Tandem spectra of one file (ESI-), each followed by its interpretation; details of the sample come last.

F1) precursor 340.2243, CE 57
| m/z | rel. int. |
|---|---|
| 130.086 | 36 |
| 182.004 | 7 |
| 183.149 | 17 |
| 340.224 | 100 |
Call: Tentatively diprotin A, CCC(C)C(N)C(=O)N1CCCC1C(=O)NC(C(=O)O)C(C)CC or a related isomer (C17H31N3O4, [M-H]-). RT = 121 s.
Fragment ions: 340.224 C17H30N3O4- precursor; 183.149 C10H19N2O- (loss of C7H11NO3); 130.086 C6H12NO2-
Ranked candidates for C17H31N3O4 [M-H]-: diprotin A, CCC(C)C(N)C(=O)N1CCCC1C(=O)NC(C(=O)O)C(C)CC: 40%; something else: 60%

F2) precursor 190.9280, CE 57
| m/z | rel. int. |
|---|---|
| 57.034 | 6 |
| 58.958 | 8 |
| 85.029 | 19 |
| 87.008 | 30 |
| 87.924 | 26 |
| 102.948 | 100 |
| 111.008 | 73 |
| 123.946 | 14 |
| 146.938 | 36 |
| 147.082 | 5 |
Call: Likely inorganic or metal-containing ion. The spectrum may be mixed. RT = 122 s

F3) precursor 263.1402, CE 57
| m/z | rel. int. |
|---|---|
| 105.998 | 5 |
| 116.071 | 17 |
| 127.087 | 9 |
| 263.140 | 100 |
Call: Likely Phenylalanylvaline, CC(C)C(NC(=O)C(N)Cc1ccccc1)C(=O)O or a close isomer (C14H20N2O3, [M-H]-). This scan alone may not settle the call. RT = 123 s.
Fragment ions: 263.140 C14H19N2O3- precursor; 127.087 C6H11N2O- (loss of C8H8O2); 116.071 C5H10NO2- (loss of C9H9NO)
Ranked candidates for C14H20N2O3 [M-H]-: Phenylalanylvaline, CC(C)C(NC(=O)C(N)Cc1ccccc1)C(=O)O: 72%; something else: 28%

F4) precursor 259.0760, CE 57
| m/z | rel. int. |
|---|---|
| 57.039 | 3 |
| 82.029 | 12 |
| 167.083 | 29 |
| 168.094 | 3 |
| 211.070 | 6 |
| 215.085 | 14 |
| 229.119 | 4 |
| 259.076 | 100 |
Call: Likely PyroGlu-Met, CSCCC(NC(=O)C1CCC(=O)N1)C(=O)O or a close isomer (C10H16N2O4S, [M-H]-). RT = 123 s.
Fragment ions: 259.076 C10H15N2O4S- precursor; 215.085 C9H15N2O2S- (loss of CO2); 211.070 C9H11N2O4- (loss of CH4S); 167.083 C8H11N2O2- (loss of C2H4O2S); 82.029 C4H4NO- (loss of C6H11NO3S)
Ranked candidates for C10H16N2O4S [M-H]-: PyroGlu-Met, CSCCC(NC(=O)C1CCC(=O)N1)C(=O)O: 71%; something else: 29%

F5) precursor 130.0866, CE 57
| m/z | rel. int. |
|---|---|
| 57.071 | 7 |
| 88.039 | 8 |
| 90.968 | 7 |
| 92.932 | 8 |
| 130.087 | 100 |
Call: Tentative composition C6H12NO2-. RT = 124 s

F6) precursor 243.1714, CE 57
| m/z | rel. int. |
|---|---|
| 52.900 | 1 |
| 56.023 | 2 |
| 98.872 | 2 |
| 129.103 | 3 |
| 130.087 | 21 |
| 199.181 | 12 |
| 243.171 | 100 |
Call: Ion C12H23N2O3-, likely [M-H]- of C12H24N2O3; structure open. RT = 124 s.
Fragment ions: 243.171 C12H23N2O3- precursor; 199.181 C11H23N2O- (loss of CO2); 130.087 C6H12NO2- (loss of C6H11NO); 129.103 C6H13N2O- (loss of C6H10O2)
Ranked candidates for C12H24N2O3 [M-H]-: Leucylleucine, CC(C)CC(N)C(=O)NC(CC(C)C)C(=O)O: 30%; H-Leu-Ile-OH, CCC(C)C(NC(=O)C(N)CC(C)C)C(=O)O: 13%; H-Ile-Leu-OH, CCC(C)C(N)C(=O)NC(CC(C)C)C(=O)O: 5%; Isoleucylisoleucine, CCC(C)C(N)C(=O)NC(C(=O)O)C(C)CC: 4%; something else: 48%

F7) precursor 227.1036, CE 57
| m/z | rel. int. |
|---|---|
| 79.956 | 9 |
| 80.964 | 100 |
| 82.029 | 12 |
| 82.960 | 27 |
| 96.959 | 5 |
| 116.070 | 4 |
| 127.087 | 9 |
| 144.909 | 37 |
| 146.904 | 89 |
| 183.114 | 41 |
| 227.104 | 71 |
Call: The ion is C10H15N2O4-. Much of the strong signal is not assigned to this ion. RT = 124 s

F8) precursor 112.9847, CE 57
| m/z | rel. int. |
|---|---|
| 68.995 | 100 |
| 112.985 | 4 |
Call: [M-H]- of C2HF3O2; best candidate, uncertain: Trifluoroacetic acid, O=C(O)C(F)(F)F. RT = 125 s.
Fragment ions: 112.985 C2F3O2- precursor; 68.995 CF3- (loss of CO2)
Ranked candidates for C2HF3O2 [M-H]-: Trifluoroacetic acid, O=C(O)C(F)(F)F: 60%; something else: 40%

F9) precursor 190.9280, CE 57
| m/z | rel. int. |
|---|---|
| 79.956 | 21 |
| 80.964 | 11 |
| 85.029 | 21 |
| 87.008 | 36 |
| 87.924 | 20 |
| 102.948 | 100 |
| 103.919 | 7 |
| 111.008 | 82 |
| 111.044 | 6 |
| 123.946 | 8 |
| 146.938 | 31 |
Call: Likely inorganic or metal-containing ion. The spectrum may be mixed. RT = 126 s

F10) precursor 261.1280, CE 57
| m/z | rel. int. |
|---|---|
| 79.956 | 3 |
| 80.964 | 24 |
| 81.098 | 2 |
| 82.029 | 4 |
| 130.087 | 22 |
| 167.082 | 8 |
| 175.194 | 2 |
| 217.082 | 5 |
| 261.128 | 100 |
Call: Tentative composition C11H21N2O3S-. RT = 126 s.
Fragment ions: 261.128 C11H21N2O3S- precursor; 167.082 C8H11N2O2- (loss of C3H10OS); 130.087 C6H12NO2- (loss of C5H9NOS); 82.029 C4H4NO- (loss of C7H17NO2S); 80.964 HO3S- (loss of C11H20N2)
Ranked candidates for C11H22N2O3S [M-H]-: methionylisoleucine, CCC(C)C(NC(=O)C(N)CCSC)C(=O)O: 15%; Met-Leu, CSCCC(N)C(=O)NC(CC(C)C)C(=O)O: 7%; something else: 78%

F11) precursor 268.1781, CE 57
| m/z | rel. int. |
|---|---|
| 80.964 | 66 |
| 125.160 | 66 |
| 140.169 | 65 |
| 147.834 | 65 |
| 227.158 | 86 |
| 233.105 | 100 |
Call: Tentative composition C12H22N5O2-. This scan alone may not settle the call. Much of the strong signal is not assigned to this ion. RT = 129 s

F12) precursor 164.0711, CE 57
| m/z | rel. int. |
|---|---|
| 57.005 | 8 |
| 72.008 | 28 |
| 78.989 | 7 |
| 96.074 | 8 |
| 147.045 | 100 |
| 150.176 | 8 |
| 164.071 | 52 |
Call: Ion C9H10NO2-, likely [M-H]- of C9H11NO2; structure open. RT = 130 s.
Fragment ions: 164.071 C9H10NO2- precursor; 147.045 C9H7O2- (loss of NH3); 72.008 C2H2NO2- (loss of C7H8)

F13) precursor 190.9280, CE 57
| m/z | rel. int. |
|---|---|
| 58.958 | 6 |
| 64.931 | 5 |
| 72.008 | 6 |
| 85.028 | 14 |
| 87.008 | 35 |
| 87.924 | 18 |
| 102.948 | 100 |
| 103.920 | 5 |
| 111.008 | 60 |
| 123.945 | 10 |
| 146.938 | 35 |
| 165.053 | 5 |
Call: Likely inorganic or metal-containing ion. RT = 130 s

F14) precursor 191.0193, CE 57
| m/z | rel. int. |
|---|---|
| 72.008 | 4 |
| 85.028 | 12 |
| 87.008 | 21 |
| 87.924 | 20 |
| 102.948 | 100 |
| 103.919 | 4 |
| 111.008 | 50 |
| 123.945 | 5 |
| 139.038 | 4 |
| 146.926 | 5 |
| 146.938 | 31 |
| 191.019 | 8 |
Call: The ion is C6H7O7-. Much of the strong signal is not assigned to this ion. The spectrum may be mixed. RT = 131 s

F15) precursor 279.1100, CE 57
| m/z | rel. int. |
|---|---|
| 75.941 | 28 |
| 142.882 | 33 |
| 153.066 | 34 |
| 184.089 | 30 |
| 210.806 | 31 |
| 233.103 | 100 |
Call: Tentative composition C12H15N4O4-. RT = 131 s.
Fragment ions: 233.103 C11H13N4O2- (loss of CH2O2); 184.089 C11H10N3- (loss of CH5NO4); 153.066 C7H9N2O2- (loss of C5H6N2O2)

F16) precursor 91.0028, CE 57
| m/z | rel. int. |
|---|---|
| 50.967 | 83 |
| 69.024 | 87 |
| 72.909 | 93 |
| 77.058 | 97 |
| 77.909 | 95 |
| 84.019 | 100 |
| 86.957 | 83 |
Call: Likely inorganic or metal-containing ion. This scan alone may not settle the call. RT = 136 s

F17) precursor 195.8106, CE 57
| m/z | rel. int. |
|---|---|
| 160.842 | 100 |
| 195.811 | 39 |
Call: Likely inorganic or metal-containing ion. RT = 136 s

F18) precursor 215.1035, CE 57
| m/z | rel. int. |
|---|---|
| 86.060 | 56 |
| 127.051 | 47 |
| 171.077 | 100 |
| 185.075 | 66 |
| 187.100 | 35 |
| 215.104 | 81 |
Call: Tentative composition C9H15N2O4-. The spectrum may be mixed. RT = 137 s.
Fragment ions: 215.104 C9H15N2O4- precursor; 171.077 C7H11N2O3- (loss of C2H4O); 127.051 C5H7N2O2- (loss of C4H8O2); 86.060 C4H8NO- (loss of C5H7NO3)
Ranked candidates for C9H16N2O4 [M-H]-: prolylthreonine, CC(O)C(NC(=O)C1CCCN1)C(=O)O: 26%; butyrylglutamine, CCCC(=O)NC(CCC(N)=O)C(=O)O: 4%; something else: 70%

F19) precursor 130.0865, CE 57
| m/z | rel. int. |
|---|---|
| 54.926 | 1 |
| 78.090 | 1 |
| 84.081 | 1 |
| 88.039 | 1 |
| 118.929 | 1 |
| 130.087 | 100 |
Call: The ion is C6H12NO2-. RT = 138 s

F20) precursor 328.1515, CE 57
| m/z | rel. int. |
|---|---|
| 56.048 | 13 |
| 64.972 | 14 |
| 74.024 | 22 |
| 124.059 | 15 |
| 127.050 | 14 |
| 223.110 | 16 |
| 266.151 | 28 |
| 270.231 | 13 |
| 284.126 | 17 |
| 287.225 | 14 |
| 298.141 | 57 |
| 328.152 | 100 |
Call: Ion C14H22N3O6-, likely [M-H]- of C14H23N3O6; structure open. This scan alone may not settle the call. RT = 141 s.
Fragment ions: 328.152 C14H22N3O6- precursor; 298.141 C13H20N3O5- (loss of CH2O); 284.126 C12H18N3O5- (loss of C2H4O); 266.151 C13H20N3O3- (loss of CH2O3); 127.050 C5H7N2O2-; 124.059 C3H10NO4-; 74.024 C2H4NO2-

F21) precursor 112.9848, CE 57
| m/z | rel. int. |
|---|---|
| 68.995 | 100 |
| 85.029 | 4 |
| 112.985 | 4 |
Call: [M-H]- of C2HF3O2, probably Trifluoroacetic acid, O=C(O)C(F)(F)F. RT = 143 s.
Fragment ions: 112.985 C2F3O2- precursor; 68.995 CF3- (loss of CO2)
Ranked candidates for C2HF3O2 [M-H]-: Trifluoroacetic acid, O=C(O)C(F)(F)F: 82%; something else: 18%

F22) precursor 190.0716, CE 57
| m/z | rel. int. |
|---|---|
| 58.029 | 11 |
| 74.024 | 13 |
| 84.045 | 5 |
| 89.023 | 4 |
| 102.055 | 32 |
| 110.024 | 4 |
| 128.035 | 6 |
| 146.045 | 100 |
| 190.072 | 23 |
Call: [M-H]- of C7H13NO5; best candidate, uncertain: N-lactoylthreonine, CC(O)C(=O)NC(C(=O)O)C(C)O. RT = 146 s.
Fragment ions: 190.072 C7H12NO5- precursor; 146.045 C5H8NO4- (loss of C2H4O); 128.035 C5H6NO3- (loss of C2H6O2); 110.024 C5H4NO2- (loss of C2H8O3); 102.055 C4H8NO2- (loss of C3H4O3); 84.045 C4H6NO- (loss of C3H6O4); 74.024 C2H4NO2- (loss of C5H8O3); 58.029 C2H4NO- (loss of C5H8O4)
Ranked candidates for C7H13NO5 [M-H]-: N-lactoylthreonine, CC(O)C(=O)NC(C(=O)O)C(C)O: 67%; something else: 33%

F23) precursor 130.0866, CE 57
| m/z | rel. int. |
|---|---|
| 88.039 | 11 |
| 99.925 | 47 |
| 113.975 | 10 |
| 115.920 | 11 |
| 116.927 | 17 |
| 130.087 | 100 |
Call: Tentative composition C6H12NO2-. This scan alone may not settle the call. RT = 148 s

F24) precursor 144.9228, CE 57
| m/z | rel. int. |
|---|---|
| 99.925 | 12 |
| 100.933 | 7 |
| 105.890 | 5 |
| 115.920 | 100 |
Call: Probably not a sample metabolite as such: iron adduct ion, FeC2HO4-. RT = 149 s

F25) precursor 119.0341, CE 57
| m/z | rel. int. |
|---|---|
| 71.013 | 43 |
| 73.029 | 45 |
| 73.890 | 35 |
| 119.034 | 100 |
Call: Tentative composition C4H7O4-. RT = 152 s.
Fragment ions: 119.034 C4H7O4- precursor; 73.029 C3H5O2- (loss of CH2O2); 71.013 C3H3O2- (loss of CH4O2)

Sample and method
Mass spectrometer: Thermo Q Exactive HF hybrid Orbitrap
Material: bacterial growth medium
Dose: 20 µM
Treatment: Trihexyphenidylhydrochloride
Medium: Brain Heart Infusion
Run type: medium control
Dataset: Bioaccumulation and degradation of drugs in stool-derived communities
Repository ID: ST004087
